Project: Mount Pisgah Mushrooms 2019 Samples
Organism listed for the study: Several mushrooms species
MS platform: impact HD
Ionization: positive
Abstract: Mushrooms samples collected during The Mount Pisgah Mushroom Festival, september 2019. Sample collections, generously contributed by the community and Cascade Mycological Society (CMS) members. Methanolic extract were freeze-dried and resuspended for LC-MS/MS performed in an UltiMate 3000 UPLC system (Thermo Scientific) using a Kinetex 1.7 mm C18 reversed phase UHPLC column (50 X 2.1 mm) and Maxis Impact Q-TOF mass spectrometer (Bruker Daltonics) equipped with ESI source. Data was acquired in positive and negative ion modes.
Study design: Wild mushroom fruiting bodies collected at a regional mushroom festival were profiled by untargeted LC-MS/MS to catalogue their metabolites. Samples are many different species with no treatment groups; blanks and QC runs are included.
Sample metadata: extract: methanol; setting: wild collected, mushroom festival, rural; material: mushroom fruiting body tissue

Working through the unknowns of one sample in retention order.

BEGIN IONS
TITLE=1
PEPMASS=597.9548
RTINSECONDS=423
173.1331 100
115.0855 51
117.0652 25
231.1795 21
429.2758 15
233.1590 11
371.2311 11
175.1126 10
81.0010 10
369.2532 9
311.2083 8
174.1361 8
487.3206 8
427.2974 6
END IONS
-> By mass alone: 173.1331 C13H17+, 117.0652 C4H9N2O2+.

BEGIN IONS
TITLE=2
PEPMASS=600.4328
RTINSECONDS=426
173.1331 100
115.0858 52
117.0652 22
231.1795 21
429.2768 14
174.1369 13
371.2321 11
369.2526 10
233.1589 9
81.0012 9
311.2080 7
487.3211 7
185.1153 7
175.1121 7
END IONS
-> By mass alone: 173.1331 C13H17+, 117.0652 C4H9N2O2+, 115.0858 C5H11N2O+.

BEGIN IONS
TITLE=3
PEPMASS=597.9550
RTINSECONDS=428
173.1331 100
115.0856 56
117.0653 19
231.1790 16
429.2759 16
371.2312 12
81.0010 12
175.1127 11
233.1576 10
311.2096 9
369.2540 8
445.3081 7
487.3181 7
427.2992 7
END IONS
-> By mass alone: 173.1331 C13H17+, 117.0653 C4H9N2O2+.

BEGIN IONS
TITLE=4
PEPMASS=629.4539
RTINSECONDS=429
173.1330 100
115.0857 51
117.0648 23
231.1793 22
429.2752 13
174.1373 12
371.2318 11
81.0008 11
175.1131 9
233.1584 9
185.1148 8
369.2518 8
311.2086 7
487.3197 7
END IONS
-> By mass alone: 173.1330 C13H17+, 115.0857 C5H11N2O+.

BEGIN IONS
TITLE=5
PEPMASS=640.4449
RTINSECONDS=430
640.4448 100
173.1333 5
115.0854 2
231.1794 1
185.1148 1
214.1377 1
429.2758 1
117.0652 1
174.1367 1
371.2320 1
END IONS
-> By mass alone: 173.1333 C13H17+, 117.0652 C4H9N2O2+.

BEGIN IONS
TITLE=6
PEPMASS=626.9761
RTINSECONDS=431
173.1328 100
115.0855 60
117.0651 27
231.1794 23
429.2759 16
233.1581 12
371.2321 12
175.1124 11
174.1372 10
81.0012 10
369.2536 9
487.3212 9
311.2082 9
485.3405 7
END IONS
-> By mass alone: 173.1328 C13H17+, 117.0651 C4H9N2O2+.

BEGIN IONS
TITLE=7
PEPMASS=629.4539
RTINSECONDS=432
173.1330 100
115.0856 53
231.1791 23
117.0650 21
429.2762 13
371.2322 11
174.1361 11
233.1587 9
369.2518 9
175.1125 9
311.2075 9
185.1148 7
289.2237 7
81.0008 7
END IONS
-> By mass alone: 173.1330 C13H17+, 117.0650 C4H9N2O2+.

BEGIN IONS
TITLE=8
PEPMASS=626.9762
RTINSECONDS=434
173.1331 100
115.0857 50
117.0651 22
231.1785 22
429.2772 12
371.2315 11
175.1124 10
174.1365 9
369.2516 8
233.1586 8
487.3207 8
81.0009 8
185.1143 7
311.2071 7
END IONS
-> By mass alone: 173.1331 C13H17+, 117.0651 C4H9N2O2+.

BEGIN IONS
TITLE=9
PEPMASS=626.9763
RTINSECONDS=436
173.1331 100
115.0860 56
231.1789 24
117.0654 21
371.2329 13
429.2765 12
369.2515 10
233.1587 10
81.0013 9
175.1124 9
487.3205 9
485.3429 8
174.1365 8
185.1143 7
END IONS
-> By mass alone: 173.1331 C13H17+, 117.0654 C4H9N2O2+, 115.0860 C5H11N2O+.

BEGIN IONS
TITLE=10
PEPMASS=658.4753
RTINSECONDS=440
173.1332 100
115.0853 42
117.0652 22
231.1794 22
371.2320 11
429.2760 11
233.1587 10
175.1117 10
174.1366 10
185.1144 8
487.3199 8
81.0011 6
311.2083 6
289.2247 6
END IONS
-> By mass alone: 173.1332 C13H17+, 117.0652 C4H9N2O2+.

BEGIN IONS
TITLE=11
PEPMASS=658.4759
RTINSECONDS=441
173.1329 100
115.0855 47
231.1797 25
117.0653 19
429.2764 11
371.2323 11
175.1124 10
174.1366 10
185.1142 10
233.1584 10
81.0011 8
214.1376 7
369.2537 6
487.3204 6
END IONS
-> By mass alone: 173.1329 C13H17+, 117.0653 C4H9N2O2+.

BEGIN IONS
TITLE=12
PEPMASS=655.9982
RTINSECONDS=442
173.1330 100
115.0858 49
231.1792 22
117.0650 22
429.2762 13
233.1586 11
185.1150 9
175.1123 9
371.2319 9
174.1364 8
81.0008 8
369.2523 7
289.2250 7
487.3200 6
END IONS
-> By mass alone: 173.1330 C13H17+, 117.0650 C4H9N2O2+, 115.0858 C5H11N2O+.

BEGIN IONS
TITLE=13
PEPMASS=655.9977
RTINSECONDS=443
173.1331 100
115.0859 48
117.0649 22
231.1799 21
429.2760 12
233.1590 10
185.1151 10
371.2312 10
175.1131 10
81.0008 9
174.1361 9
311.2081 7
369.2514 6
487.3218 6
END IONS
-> By mass alone: 173.1331 C13H17+, 115.0859 C5H11N2O+.

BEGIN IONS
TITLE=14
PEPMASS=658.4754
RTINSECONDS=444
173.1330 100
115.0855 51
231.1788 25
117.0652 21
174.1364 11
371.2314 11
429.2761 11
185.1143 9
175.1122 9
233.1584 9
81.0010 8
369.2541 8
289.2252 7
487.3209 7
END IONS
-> By mass alone: 173.1330 C13H17+, 117.0652 C4H9N2O2+.

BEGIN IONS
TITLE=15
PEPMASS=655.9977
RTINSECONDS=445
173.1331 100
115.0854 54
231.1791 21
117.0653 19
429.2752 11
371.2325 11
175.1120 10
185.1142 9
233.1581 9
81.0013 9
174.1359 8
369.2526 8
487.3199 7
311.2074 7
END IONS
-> By mass alone: 173.1331 C13H17+, 117.0653 C4H9N2O2+.

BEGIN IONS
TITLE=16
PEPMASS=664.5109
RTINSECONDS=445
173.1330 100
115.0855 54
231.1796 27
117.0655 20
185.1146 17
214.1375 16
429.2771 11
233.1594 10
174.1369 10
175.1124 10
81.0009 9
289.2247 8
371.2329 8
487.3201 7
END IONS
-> By mass alone: 173.1330 C13H17+, 117.0655 C4H9N2O2+.

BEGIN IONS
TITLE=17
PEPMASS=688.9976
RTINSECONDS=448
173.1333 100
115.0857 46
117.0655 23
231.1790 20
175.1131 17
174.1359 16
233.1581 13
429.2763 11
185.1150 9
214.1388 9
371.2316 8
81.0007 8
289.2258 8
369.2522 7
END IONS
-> By mass alone: 173.1333 C13H17+, 117.0655 C4H9N2O2+, 115.0857 C5H11N2O+.

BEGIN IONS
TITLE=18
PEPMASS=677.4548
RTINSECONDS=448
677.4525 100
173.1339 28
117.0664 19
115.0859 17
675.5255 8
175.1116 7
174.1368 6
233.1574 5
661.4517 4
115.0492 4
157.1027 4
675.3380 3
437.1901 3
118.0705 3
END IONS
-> By mass alone: 115.0859 C5H11N2O+.

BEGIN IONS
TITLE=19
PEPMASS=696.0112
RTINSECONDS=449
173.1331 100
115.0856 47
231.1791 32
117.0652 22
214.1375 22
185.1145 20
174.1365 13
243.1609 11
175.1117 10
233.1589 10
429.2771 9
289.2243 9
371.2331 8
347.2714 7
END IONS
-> By mass alone: 173.1331 C13H17+, 117.0652 C4H9N2O2+.

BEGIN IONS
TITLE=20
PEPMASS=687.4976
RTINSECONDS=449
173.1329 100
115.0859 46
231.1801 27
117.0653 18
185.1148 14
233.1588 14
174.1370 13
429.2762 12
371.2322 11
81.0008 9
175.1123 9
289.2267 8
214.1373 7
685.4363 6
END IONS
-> By mass alone: 173.1329 C13H17+, 117.0653 C4H9N2O2+, 115.0859 C5H11N2O+.

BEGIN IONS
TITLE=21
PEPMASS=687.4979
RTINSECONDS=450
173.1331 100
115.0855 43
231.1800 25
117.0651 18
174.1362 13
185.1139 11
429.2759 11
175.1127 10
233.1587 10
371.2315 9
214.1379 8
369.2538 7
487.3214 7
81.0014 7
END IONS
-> By mass alone: 173.1331 C13H17+, 117.0651 C4H9N2O2+.

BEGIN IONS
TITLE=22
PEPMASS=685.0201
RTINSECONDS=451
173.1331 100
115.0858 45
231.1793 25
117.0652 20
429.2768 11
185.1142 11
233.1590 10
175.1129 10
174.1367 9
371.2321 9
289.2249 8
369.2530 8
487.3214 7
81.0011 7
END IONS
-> By mass alone: 173.1331 C13H17+, 117.0652 C4H9N2O2+, 115.0858 C5H11N2O+.

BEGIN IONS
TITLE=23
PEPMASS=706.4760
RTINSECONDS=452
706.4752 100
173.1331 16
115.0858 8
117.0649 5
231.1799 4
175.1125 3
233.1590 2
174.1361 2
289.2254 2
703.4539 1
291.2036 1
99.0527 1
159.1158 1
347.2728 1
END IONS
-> By mass alone: 173.1331 C13H17+, 115.0858 C5H11N2O+.

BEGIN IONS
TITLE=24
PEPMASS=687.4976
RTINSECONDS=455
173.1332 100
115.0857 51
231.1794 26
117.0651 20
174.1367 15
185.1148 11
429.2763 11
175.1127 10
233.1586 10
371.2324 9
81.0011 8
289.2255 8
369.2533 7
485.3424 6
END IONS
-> By mass alone: 173.1332 C13H17+, 117.0651 C4H9N2O2+.

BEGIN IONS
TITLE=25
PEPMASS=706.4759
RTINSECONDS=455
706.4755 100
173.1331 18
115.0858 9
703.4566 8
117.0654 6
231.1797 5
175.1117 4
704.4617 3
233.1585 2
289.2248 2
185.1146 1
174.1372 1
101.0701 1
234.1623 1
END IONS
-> By mass alone: 173.1331 C13H17+, 117.0654 C4H9N2O2+, 115.0858 C5H11N2O+, 101.0701 C4H9N2O+.

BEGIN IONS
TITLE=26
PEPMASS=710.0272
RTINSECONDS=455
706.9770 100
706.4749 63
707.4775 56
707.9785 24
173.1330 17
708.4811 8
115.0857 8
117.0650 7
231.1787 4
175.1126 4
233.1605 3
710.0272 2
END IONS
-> By mass alone: 173.1330 C13H17+, 117.0650 C4H9N2O2+, 115.0857 C5H11N2O+.

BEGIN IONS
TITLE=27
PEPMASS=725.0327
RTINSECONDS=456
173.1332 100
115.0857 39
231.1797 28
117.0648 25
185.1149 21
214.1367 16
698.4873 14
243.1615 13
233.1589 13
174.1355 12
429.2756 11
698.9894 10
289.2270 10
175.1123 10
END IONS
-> By mass alone: 173.1332 C13H17+, 115.0857 C5H11N2O+.

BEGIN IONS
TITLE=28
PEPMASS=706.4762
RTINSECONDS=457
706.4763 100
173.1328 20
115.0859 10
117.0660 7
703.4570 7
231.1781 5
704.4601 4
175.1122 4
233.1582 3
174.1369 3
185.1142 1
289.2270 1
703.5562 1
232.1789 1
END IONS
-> By mass alone: 173.1328 C13H17+, 117.0660 C4H9N2O2+, 115.0859 C5H11N2O+.

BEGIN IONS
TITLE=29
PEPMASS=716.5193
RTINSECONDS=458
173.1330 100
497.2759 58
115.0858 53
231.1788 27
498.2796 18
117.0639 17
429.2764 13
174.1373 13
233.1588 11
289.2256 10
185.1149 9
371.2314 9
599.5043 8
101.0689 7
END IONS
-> By mass alone: 173.1330 C13H17+, 115.0858 C5H11N2O+.
